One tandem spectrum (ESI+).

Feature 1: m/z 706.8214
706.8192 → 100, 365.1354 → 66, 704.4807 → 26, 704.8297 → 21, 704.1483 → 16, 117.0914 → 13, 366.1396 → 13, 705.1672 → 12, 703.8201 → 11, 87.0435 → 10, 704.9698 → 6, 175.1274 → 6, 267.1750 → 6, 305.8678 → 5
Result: By mass alone: 117.0914 C6H13O2+, 87.0435 C4H7O2+. tR 10.5 min.

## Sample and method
Mass spectrometer: maXis
Run type: blank
Title: Danone fermentation study
Repository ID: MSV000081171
